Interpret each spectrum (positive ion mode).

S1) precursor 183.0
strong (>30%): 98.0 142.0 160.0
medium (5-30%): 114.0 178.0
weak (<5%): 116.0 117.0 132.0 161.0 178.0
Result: Reads as inorganic or metal-containing ion. A better scan would help confirm this. Observed at 3.1 min.

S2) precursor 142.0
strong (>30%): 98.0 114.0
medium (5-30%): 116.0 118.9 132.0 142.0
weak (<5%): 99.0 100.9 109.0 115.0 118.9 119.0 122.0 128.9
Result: Reads as inorganic or metal-containing ion. A better scan would help confirm this. Observed at 3.2 min.

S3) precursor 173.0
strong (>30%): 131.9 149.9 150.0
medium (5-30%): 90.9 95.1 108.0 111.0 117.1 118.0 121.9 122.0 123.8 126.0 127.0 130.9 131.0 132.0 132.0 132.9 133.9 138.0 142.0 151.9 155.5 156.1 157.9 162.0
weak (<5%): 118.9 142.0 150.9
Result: Reads as inorganic or metal-containing ion. A better scan would help confirm this. Observed at 3.2 min.

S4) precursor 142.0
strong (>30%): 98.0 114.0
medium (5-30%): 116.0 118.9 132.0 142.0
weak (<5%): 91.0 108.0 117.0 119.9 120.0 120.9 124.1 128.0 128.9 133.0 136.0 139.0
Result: Reads as inorganic or metal-containing ion. A better scan would help confirm this. Observed at 2.7 min.

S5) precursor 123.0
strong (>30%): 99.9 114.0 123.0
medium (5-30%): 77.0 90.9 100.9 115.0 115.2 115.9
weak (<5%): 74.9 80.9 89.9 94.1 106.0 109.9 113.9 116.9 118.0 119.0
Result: Reads as inorganic or metal-containing ion. A better scan would help confirm this. Observed at 2.9 min.

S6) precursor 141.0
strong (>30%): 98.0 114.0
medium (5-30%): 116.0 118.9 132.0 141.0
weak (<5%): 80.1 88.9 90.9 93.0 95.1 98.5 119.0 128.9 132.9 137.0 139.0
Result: Reads as inorganic or metal-containing ion. A better scan would help confirm this. Observed at 2.8 min.

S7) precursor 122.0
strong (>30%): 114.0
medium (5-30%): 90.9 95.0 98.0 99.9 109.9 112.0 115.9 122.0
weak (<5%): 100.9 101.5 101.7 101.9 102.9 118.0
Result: Reads as inorganic or metal-containing ion. A better scan would help confirm this. Observed at 2.8 min.

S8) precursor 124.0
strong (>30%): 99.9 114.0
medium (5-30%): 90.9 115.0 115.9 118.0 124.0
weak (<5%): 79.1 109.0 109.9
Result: Reads as inorganic or metal-containing ion. A better scan would help confirm this. Observed at 3.0 min.

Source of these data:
Acquired on: maXis
Study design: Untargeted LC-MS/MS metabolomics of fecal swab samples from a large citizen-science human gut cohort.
Sample metadata: run type: blank
Dataset: AmericanGut3K dataset
